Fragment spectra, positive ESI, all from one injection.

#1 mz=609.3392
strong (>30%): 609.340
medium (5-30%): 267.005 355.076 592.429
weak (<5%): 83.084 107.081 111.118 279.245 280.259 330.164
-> Ion formula probably C34H50NaO8+. This ion alone may not settle the call. Eluted at 516 s.

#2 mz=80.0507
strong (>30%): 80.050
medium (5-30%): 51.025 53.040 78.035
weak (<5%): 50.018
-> The ion is C5H6N+. Eluted at 516 s.

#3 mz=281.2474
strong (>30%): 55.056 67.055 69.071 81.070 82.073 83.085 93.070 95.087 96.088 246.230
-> The ion is C18H33O2+. Some main peaks are unassigned, so the spectrum may be mixed. Eluted at 517 s.

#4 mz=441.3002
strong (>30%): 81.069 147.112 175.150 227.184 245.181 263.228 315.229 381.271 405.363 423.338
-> Ion formula probably C28H41O4+. Some main peaks are unassigned, so the spectrum may be mixed. Eluted at 517 s.

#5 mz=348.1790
strong (>30%): 105.070 [C8H9+] 107.050 [C7H7O+] 133.065 [C9H9O+] 181.085 [C10H13O3+]
medium (5-30%): 79.055 [C6H7+] 80.050 121.068 145.066 159.076 163.076 [C10H11O2+]
-> Ion C19H26NO5+, likely [M+NH4]+ of C19H22O5; structure open. Confidence 0.74. Eluted at 518 s.
Candidates for C19H22O5 [M+NH4]+, with the chance of each: OCC(O)COc1ccc(Cc2ccc(OCC3CO3)cc2)cc1: 0.13; OCC(O)COc1ccccc1Cc1ccccc1OCC1CO1: 0.06; OCC(O)COc1ccccc1Cc1ccc(OCC2CO2)cc1: 0.05; none of these: 0.76

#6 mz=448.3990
strong (>30%): 413.364 [C25H49O4+ (loss of H2O + NH3)]
medium (5-30%): 303.305 [C22H39+] 321.316 [C22H41O+] 339.324 [C22H43O2+] 395.355 [C25H47O3+ (loss of 2 H2O + NH3)]
weak (<5%): 69.072 83.087 97.102 [C7H13+] 107.089 139.114
-> Tentatively the lipid MG 22:0;O (C25H50O5, [M+NH4]+). Confidence 0.67. Eluted at 518 s.

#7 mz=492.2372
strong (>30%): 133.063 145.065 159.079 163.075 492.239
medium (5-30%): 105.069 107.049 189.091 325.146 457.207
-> The ion is C29H34NO6+. A better scan would help confirm this. Eluted at 518 s.

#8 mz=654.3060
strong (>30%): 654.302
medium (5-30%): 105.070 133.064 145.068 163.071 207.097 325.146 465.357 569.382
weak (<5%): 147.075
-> Ion formula probably C39H44NO8+. Eluted at 518 s.

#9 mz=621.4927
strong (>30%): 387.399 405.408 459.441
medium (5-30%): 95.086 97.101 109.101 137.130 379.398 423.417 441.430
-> Mass differences fit C6H10O5 to 459.441, C6H12O6 to 441.430. Low-mass fragments fit 97.101 C7H13+, 95.086 C7H11+. No formula scored well. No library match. Eluted at 518 s.

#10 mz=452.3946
strong (>30%): 89.060 133.086 239.151
medium (5-30%): 45.036 80.050 175.149 [C13H19+] 177.112 185.135 280.271 407.300
-> Ion C24H54NO6+, likely [M+NH4]+ of C24H50O6; structure open. Class: Organooxygen compounds. Confidence 0.93. Eluted at 519 s.
Candidates for C24H50O6 [M+NH4]+, with the chance of each: CCCCCCCCCCCCCCOCCOCCOCCOCCOCCO: 0.30; CCCCCCCCCCCCC(C)OCCOCCOCCOCCOCCO (in silico): 0.06; CCCCCCCCCCCC(CC)OCCOCCOCCOCCOCCO (in silico): 0.03; none of these: 0.61

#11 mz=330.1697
strong (>30%): 91.054 [C7H7+] 105.069 [C8H9+] 107.050 [C7H7O+] 121.065 [C8H9O+] 133.065 [C9H9O+] 163.076 [C10H11O2+]
medium (5-30%): 131.086 [C10H11+] 145.064 [C10H9O+] 159.081 [C11H11O+] 189.092 [C12H13O2+]
-> [M+NH4]+ of C19H20O4; a weak lead is c1cc(OCC2CO2)ccc1Cc1ccc(OCC2CO2)cc1 or something close to it. Class: Benzene and substituted derivatives. Confidence 0.56. Eluted at 520 s.
Candidates for C19H20O4 [M+NH4]+, with the chance of each: c1cc(OCC2CO2)ccc1Cc1ccc(OCC2CO2)cc1: 0.30; c1ccc(OCC2CO2)c(Cc2ccccc2OCC2CO2)c1: 0.12; c1ccc(OCC2CO2)c(Cc2ccc(OCC3CO3)cc2)c1: 0.07; none of these: 0.51

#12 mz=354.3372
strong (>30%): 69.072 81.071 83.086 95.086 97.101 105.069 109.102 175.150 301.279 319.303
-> Ion formula probably C22H44NO2+. A better scan would help confirm this. Eluted at 520 s.

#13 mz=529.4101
strong (>30%): 256.263 529.407 [precursor]
medium (5-30%): 95.088 109.102 [C8H13+] 317.320 [C23H41+] 363.328 [C24H43O2+] 381.339 [C24H45O3+] 437.363 [C27H49O4+ (loss of C3H8O3)] 455.374 [C27H51O5+ (loss of C3H6O2)] 511.393
-> Ion formula probably C30H57O7+. A better scan would help confirm this. Confidence 0.68. Eluted at 521 s.

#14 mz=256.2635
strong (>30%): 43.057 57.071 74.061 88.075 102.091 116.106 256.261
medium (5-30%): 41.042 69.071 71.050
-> Tentative formulas, best first: C16H34NO+, score 0.73. The first would be C16H33NO as [M+H]+. Assuming C16H34NO+: peaks explained: 116.106 C6H14NO+, 102.091 C5H12NO+, 88.075 C4H10NO+, 74.061 C3H8NO+, 71.050 C4H7O+, 69.071 C5H9+. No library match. Eluted at 524 s.

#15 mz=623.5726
strong (>30%): 132.101 [C6H14NO2+] 368.316 [C22H42NO3+]
medium (5-30%): 86.097 [C5H12N+] 322.317 350.314 368.427 [C25H54N+]
weak (<5%): 135.114 [C5H15N2O2+] 294.246 605.433
-> Ion formula probably C38H75N2O4+. Confidence 0.85. Eluted at 524 s.

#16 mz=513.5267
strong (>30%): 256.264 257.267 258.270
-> The ion is C32H67N2O2+. The selected precursor is its M+2 isotope peak. Eluted at 524 s.

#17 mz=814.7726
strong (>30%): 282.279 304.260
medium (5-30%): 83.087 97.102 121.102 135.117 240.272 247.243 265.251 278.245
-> Low-mass fragments fit 135.117 C10H15+, 121.102 C9H13+, 97.102 C7H13+, 83.087 C6H11+. No formula scored well. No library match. Eluted at 525 s.

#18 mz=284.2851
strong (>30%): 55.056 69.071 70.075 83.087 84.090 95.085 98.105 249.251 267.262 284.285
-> Low-mass fragments fit 83.087 C6H11+, 69.071 C5H9+. No formula scored well. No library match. Eluted at 526 s.

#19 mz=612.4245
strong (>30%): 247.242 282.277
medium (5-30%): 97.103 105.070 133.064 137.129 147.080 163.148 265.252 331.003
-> Low-mass fragments fit 163.148 C12H19+, 105.070 C8H9+. No formula scored well. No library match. Eluted at 527 s.

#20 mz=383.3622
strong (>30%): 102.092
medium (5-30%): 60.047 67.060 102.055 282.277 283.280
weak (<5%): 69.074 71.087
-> Low-mass fragments fit 102.055 C4H8NO2+. Tentative formulas, best first: C23H47N2O2+, score 0.18. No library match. Eluted at 527 s.

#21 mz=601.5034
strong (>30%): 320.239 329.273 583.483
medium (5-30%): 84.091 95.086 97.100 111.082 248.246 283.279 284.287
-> Low-mass fragments fit 97.100 C7H13+, 95.086 C7H11+. No formula scored well. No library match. Eluted at 527 s.

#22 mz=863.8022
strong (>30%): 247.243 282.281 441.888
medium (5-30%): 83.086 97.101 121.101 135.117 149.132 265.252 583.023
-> Ion formula probably C55H107O6+. Some main peaks are unassigned, so the spectrum may be mixed. Eluted at 528 s.

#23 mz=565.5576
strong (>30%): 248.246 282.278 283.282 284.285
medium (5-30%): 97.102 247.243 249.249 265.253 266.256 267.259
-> The ion is C36H71N2O2+. The selected precursor is its M+2 isotope peak. Eluted at 528 s.

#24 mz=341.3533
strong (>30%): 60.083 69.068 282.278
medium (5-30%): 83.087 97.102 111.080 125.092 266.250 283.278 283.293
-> The ion is C21H45N2O+. A better scan would help confirm this. Eluted at 529 s.

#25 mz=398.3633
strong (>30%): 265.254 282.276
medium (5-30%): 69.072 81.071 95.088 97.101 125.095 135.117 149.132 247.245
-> Low-mass fragments fit 149.132 C11H17+, 135.117 C10H15+, 97.101 C7H13+. No formula scored well. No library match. Eluted at 530 s.

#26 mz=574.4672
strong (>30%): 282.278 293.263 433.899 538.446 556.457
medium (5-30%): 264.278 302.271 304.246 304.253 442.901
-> Mass differences fit H2O to 556.457, 2 H2O to 538.446. No formula scored well. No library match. Eluted at 530 s.

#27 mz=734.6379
strong (>30%): 663.580 [C44H75N2O2+ (loss of H9NO3)] 681.593 [C44H77N2O3+ (loss of 2 H2O + NH3)] 699.607 [C44H79N2O4+ (loss of H2O + NH3)] 717.614 [C44H81N2O5+ (loss of NH3)]
medium (5-30%): 282.277 384.327 [C26H42NO+] 399.337 [C26H43N2O+] 401.350 417.350 [C26H45N2O2+] 453.305
-> Ion formula probably C44H84N3O5+. This ion alone may not settle the call. Confidence 0.64. Eluted at 530 s.

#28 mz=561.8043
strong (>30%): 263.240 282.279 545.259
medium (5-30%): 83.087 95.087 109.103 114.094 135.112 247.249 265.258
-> Low-mass fragments fit 135.112 C5H15N2O2+, 95.087 C7H11+. No formula scored well. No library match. Eluted at 531 s.

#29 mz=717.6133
strong (>30%): 384.326 [C26H42NO+] 663.580 [C44H75N2O2+ (loss of 3 H2O)] 681.591 [C44H77N2O3+ (loss of 2 H2O)] 717.612 [precursor]
medium (5-30%): 382.311 [C26H40NO+] 399.339 [C26H43N2O+] 400.319 401.353 [C26H45N2O+] 417.347 [C26H45N2O2+] 699.600 [C44H79N2O4+ (loss of H2O)]
-> Ion C44H81N2O5+, likely [M+H]+ of C44H80N2O5; structure open. Confidence 0.73. Eluted at 531 s.

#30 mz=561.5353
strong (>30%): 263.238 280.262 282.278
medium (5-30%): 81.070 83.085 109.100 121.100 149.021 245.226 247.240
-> Tentative formulas, best first: C36H69N2O2+, score 0.54. Assuming C36H69N2O2+: assigned ions: 282.278 C18H36NO+, 280.262 C18H34NO+, 263.238 C18H31O+, 247.240 C18H31+, 245.226 C18H29+, 121.100 C9H13+, 83.085 C6H11+, 81.070 C6H9+. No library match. Eluted at 531 s.

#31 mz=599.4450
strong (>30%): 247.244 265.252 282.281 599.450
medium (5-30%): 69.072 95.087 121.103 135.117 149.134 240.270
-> Ion formula probably C32H64NaO8+. This ion alone may not settle the call. Eluted at 531 s.

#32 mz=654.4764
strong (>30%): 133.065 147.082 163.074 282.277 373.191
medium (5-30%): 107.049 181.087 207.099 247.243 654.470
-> No formula scored well. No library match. Eluted at 531 s.

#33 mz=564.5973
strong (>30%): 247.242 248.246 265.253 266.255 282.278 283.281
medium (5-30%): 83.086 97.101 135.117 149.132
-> Low-mass fragments fit 149.132 C11H17+, 135.117 C10H15+, 97.101 C7H13+, 83.086 C6H11+. No formula scored well. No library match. Eluted at 532 s.

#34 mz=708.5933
strong (>30%): 409.312 [C28H41O2+] 427.318 [C28H43O3+]
medium (5-30%): 228.202 282.274 381.319 409.362 427.350 708.593 [precursor]
weak (<5%): 381.274 410.327 [C24H44NO4+]
-> Ion formula probably C46H78NO4+. Confidence 0.55. Eluted at 532 s.

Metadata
Source given for the study: unidentified soil organisms
Instrument: TripleTOF 5600
Method: positive mode, TripleTOF 5600
Material: soil
Title: Nitrogen deposition soil samples
Keywords: untargeted soil metabolomics
Repository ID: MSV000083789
